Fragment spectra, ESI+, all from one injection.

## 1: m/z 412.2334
- big peaks [above 33% of base peak]: 83.049 [C5H7O+] 95.049 [C6H7O+] 115.075 [C6H11O2+] 143.070 [C7H11O3+] 165.091 [C10H13O2+] 252.159 [C14H22NO3+] 270.170 [C14H24NO4+] 377.157 395.167
- mid-size peaks [8-33%]: 79.054 [C6H7+] 81.070 [C6H9+] 93.070 [C7H9+] 95.085 [C7H11+] 97.065 [C6H9O+] 107.086 [C8H11+] 109.065 [C7H9O+] 123.080 [C8H11O+] 131.086 [C10H11+] 137.096 [C9H13O+] 145.101 159.117 [C12H15+] 173.133 [C13H17+] 177.128 [C12H17O+] 195.138 [C12H19O2+] 230.139 [C11H20NO4+] 303.158 313.142 313.180 [C20H25O3+] 331.153 [C19H23O5+] 331.190 [C20H27O4+] 341.175 [C21H25O4+] 349.164 [C19H25O6+] 359.151 359.183 377.201 394.222 [C21H32NO6+]
Which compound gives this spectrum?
Tentative composition C21H34NO7+. (p = 0.75). It comes off at 368 s.

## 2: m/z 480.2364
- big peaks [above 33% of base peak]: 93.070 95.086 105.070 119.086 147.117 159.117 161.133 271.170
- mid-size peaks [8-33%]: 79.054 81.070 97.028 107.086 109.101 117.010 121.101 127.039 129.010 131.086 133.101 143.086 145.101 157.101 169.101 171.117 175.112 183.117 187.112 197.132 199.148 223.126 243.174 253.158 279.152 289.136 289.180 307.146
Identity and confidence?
Small ions: 171.117 C13H15+, 169.101 C13H13+, 161.133 C12H17+, 159.117 C12H15+, 157.101 C12H13+, 147.117 C11H15+, 143.086 C11H11+, 131.086 C10H11+, 127.039 C6H7O3+, 119.086 C9H11+, 109.101 C8H13+, 107.086 C8H11+, 105.070 C8H9+, 97.028 C5H5O2+, 95.086 C7H11+, 93.070 C7H9+, 81.070 C6H9+, 79.054 C6H7+. Candidate ion formulas, none certain: C21H39NO9P+ 0.22. It comes off at 449 s.

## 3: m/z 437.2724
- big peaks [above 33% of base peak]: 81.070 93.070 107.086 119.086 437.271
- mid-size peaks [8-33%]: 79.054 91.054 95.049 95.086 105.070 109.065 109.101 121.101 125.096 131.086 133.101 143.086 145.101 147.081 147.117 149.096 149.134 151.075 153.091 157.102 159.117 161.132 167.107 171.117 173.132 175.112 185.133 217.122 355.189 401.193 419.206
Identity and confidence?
Small ions: 173.132 C13H17+, 171.117 C13H15+, 167.107 C10H15O2+, 161.132 C12H17+, 159.117 C12H15+, 157.102 C12H13+, 151.075 C9H11O2+, 149.096 C10H13O+, 147.117 C11H15+, 143.086 C11H11+, 131.086 C10H11+, 125.096 C8H13O+, 119.086 C9H11+, 109.101 C8H13+, 109.065 C7H9O+, 107.086 C8H11+, 105.070 C8H9+, 95.086 C7H11+, 95.049 C6H7O+, 93.070 C7H9+, 91.054 C7H7+, 81.070 C6H9+, 79.054 C6H7+. Possible markers: 91.054 (benzyl or tropylium). Candidate ion formulas, none certain: C25H41O4S+ 0.37. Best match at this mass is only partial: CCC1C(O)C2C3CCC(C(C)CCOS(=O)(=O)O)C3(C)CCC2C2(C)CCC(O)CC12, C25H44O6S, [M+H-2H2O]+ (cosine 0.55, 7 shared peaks). It comes off at 431 s.

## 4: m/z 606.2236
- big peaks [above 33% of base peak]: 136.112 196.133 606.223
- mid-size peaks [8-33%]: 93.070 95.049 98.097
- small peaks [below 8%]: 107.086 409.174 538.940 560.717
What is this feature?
Candidate ion formulas, none certain: C22H40NO18+ 0.82; C35H32N3O7+ 0.13. If C22H40NO18+: assigned ions: 196.133 C11H18NO2+, 136.112 C9H14N+, 107.086 C8H11+, 98.097 C6H12N+, 95.049 C6H7O+, 93.070 C7H9+. It comes off at 445 s.

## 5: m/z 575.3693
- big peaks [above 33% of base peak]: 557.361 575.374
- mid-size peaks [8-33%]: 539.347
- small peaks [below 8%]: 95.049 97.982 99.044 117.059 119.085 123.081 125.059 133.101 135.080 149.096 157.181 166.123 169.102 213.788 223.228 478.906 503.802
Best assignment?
Precursor loses 2 H2O to 539.347. Small ions: 149.096 C10H13O+, 135.080 C9H11O+, 125.059 C7H9O2+, 123.081 C8H11O+, 119.085 C9H11+, 99.044 C5H7O2+, 95.049 C6H7O+. It comes off at 405 s.

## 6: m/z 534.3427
- big peaks [above 33% of base peak]: 534.343 [C30H48NO7+ (precursor)]
- mid-size peaks [8-33%]: 402.300 [C25H40NO3+] 516.334
- small peaks [below 8%]: 81.070 [C6H9+] 93.070 [C7H9+] 95.086 [C7H11+] 105.070 [C8H9+] 107.086 [C8H11+] 109.065 [C7H9O+] 109.101 [C8H13+] 115.894 116.041 120.081 [C8H10N+] 121.101 143.086 [C11H11+] 147.117 [C11H15+] 149.096 [C10H13O+] 157.102 [C12H13+] 178.123 [C11H16NO+] 183.117 [C14H15+] 192.139 [C12H18NO+] 199.111 [C14H15O+] 299.748 323.214 384.289 [C25H38NO2+] 480.314 498.323 499.245 516.272
What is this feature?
The ion is C30H48NO7+. (p = 1.00). It comes off at 415 s.

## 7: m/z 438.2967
- big peaks [above 33% of base peak]: 86.060 [C4H8NO+] 126.091 [C7H12NO+] 168.138 [C10H18NO+] 196.133 [C11H18NO2+] 438.297 [C23H40N3O5+ (precursor)]
- mid-size peaks [8-33%]: 95.086 [C7H11+] 118.086 [C5H12NO2+] 123.080 [C8H11O+] 126.128 [C8H16N+] 154.123 [C9H16NO+] 243.170 [C12H23N2O3+] 321.217 [C18H29N2O3+] 357.169 385.163 396.285 [C21H38N3O4+] 403.174 421.190
- small peaks [below 8%]: 95.049 [C6H7O+] 212.129 [C11H18NO3+] 375.180 385.204
Annotation?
Ion C23H40N3O5+, likely [M+H]+ of C23H39N3O5; structure open. (p = 0.77). It comes off at 351 s.

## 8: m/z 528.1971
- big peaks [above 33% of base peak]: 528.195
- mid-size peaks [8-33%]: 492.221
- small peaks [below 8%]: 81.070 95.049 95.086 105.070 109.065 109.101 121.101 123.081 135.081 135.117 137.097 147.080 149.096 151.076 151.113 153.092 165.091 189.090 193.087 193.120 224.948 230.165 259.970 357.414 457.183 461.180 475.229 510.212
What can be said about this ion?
Precursor loses HCl to 492.221. Small ions: 151.076 C9H11O2+, 149.096 C10H13O+, 135.117 C10H15+, 135.081 C9H11O+, 123.081 C8H11O+, 109.101 C8H13+, 109.065 C7H9O+, 105.070 C8H9+, 95.086 C7H11+, 95.049 C6H7O+, 81.070 C6H9+. It comes off at 396 s.

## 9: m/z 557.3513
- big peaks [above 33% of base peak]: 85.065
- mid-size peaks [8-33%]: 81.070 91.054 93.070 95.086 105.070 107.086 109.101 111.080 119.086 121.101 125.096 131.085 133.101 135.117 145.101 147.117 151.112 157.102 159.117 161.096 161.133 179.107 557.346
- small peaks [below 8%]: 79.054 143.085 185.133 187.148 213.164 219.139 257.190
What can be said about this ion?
Small ions: 161.133 C12H17+, 159.117 C12H15+, 157.102 C12H13+, 151.112 C10H15O+, 147.117 C11H15+, 135.117 C10H15+, 131.085 C10H11+, 125.096 C8H13O+, 119.086 C9H11+, 111.080 C7H11O+, 109.101 C8H13+, 107.086 C8H11+, 105.070 C8H9+, 95.086 C7H11+, 93.070 C7H9+, 91.054 C7H7+, 85.065 C5H9O+, 81.070 C6H9+. Candidate ion formulas, none certain: C30H53O7S+ 0.23. It comes off at 394 s.

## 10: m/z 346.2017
- big peaks [above 33% of base peak]: 346.202 [C20H28NO4+ (precursor)]
- mid-size peaks [8-33%]: 135.080 [C9H11O+] 161.096 [C11H13O+] 211.113 229.159 [C16H21O+] 296.164 [C19H22NO2+] 300.162 314.175 [C19H24NO3+] 328.154 328.192 [C20H26NO3+]
- small peaks [below 8%]: 79.055 [C6H7+] 81.070 [C6H9+] 93.070 [C7H9+] 94.065 [C6H8N+] 95.086 [C7H11+] 98.096 [C6H12N+] 105.070 [C8H9+] 109.065 [C7H9O+] 119.085 [C9H11+] 121.065 [C8H9O+] 121.101 122.060 [C7H8NO+] 145.101 147.117 [C11H15+] 157.101 [C12H13+] 159.081 [C11H11O+] 159.117 [C12H15+] 175.075 [C11H11O2+] 175.112 [C12H15O+] 179.107 [C11H15O2+] 181.102 [C14H13+] 185.132 [C14H17+] 265.144 [C15H21O4+] 282.152 286.180 [C18H24NO2+] 329.174 [C20H25O4+]
Which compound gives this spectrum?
Tentative composition C20H28NO4+. (p = 0.85). It comes off at 389 s.

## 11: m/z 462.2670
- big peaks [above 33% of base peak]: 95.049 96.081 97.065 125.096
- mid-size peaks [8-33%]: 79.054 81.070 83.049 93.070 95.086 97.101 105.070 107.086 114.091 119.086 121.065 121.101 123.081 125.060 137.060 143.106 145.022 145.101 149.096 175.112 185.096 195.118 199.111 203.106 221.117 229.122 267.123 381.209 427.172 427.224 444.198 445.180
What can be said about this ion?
Candidate ion formulas, none certain: C26H40NO4S+ 0.72. If right, neutral C26H39NO4S, [M+H]+. If C26H40NO4S+: main product ions: 381.209 C21H33O4S+, 229.122 C15H17O2+, 221.117 C13H17O3+, 203.106 C13H15O2+, 199.111 C14H15O+, 185.096 C13H13O+, 175.112 C12H15O+, 149.096 C10H13O+, 143.106 C8H15O2+, 137.060 C8H9O2+, 125.096 C8H13O+, 125.060 C7H9O2+, 123.081 C8H11O+, 121.065 C8H9O+, 119.086 C9H11+, 114.091 C6H12NO+, 107.086 C8H11+, 105.070 C8H9+, 97.101 C7H13+, 97.065 C6H9O+, 96.081 C6H10N+, 95.086 C7H11+, 95.049 C6H7O+, 93.070 C7H9+, 83.049 C5H7O+, 81.070 C6H9+, 79.054 C6H7+. It comes off at 422 s.

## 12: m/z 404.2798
- big peaks [above 33% of base peak]: 344.222 [C21H30NO3+] 362.233 [C21H32NO4+] 404.282 [C24H38NO4+ (precursor)]
- mid-size peaks [8-33%]: 93.070 [C7H9+] 95.049 [C6H7O+] 95.086 [C7H11+] 107.086 [C8H11+] 109.101 [C8H13+] 119.086 [C9H11+] 121.065 [C8H9O+] 135.080 [C9H11O+] 138.091 [C8H12NO+] 162.128 [C11H16N+] 163.075 [C10H11O2+] 163.136 [C11H17N+•] 180.102 [C10H14NO2+] 386.276 387.182
- small peaks [below 8%]: 79.054 [C6H7+] 81.070 [C6H9+] 85.029 [C4H5O2+] 109.065 [C7H9O+] 120.081 [C8H10N+] 121.089 121.101 131.086 [C10H11+] 145.102 149.097 [C10H13O+] 154.122 [C9H16NO+] 159.117 [C12H15+] 163.112 [C11H15O+] 164.144 [C11H18N+] 173.096 [C12H13O+] 191.106 [C12H15O2+] 289.107 386.196
Best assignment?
Tentative composition C24H38NO4+. (p = 0.77). It comes off at 377 s.

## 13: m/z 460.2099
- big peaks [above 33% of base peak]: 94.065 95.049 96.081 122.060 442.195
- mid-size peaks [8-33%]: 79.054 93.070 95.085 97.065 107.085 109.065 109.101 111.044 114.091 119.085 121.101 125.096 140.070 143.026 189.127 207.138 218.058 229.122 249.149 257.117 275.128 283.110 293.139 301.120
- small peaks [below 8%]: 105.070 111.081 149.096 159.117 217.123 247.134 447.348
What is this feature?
Small ions: 159.117 C12H15+, 149.096 C10H13O+, 140.070 C7H10NO2+, 125.096 C8H13O+, 122.060 C7H8NO+, 119.085 C9H11+, 114.091 C6H12NO+, 111.081 C7H11O+, 111.044 C6H7O2+, 109.101 C8H13+, 109.065 C7H9O+, 107.085 C8H11+, 105.070 C8H9+, 97.065 C6H9O+, 96.081 C6H10N+, 95.085 C7H11+, 95.049 C6H7O+, 94.065 C6H8N+, 93.070 C7H9+, 79.054 C6H7+. It comes off at 422 s.

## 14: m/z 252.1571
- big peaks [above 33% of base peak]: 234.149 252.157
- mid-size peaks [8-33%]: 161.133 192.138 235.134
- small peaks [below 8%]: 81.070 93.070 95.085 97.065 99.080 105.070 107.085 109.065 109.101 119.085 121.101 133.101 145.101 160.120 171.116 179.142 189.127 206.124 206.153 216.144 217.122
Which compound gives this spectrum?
The ion is C12H23NNaO3+. Another ion of the same compound would help confirm this. It comes off at 398 s.

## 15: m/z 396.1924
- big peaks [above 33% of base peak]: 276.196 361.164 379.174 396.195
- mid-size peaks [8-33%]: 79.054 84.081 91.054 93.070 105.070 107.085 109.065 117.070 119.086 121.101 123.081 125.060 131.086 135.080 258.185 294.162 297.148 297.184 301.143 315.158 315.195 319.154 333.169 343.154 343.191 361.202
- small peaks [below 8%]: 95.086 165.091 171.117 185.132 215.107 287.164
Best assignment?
Small ions: 171.117 C13H15+, 135.080 C9H11O+, 131.086 C10H11+, 125.060 C7H9O2+, 123.081 C8H11O+, 119.086 C9H11+, 117.070 C9H9+, 109.065 C7H9O+, 107.085 C8H11+, 105.070 C8H9+, 95.086 C7H11+, 93.070 C7H9+, 91.054 C7H7+, 84.081 C5H10N+, 79.054 C6H7+. Possible markers: 91.054 (benzyl or tropylium), 84.081 (lysine or pipecolate immonium). It comes off at 423 s.

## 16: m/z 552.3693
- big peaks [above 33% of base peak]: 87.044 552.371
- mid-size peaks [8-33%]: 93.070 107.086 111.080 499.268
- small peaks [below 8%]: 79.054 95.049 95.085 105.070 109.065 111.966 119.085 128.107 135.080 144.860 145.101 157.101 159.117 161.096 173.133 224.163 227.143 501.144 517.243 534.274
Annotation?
Small ions: 173.133 C13H17+, 157.101 C12H13+, 135.080 C9H11O+, 128.107 C7H14NO+, 119.085 C9H11+, 111.080 C7H11O+, 109.065 C7H9O+, 107.086 C8H11+, 105.070 C8H9+, 95.085 C7H11+, 95.049 C6H7O+, 93.070 C7H9+, 87.044 C4H7O2+, 79.054 C6H7+. Candidate ion formulas, none certain: C34H50NO5+ 0.29. It comes off at 432 s.

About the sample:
Source given for the study: environmental samples
Mass spectrometer: Q Exactive
Study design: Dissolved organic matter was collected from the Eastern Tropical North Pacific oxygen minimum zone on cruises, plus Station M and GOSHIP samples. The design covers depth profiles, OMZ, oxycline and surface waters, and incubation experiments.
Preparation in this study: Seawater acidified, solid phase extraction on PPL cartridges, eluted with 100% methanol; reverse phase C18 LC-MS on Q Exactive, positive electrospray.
Extract: solid phase extraction (PPL), methanol
Method: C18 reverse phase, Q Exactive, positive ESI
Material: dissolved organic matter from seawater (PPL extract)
Title: Lab ETNP 2017 and 2018
Tags: DOM, marine metabolomes
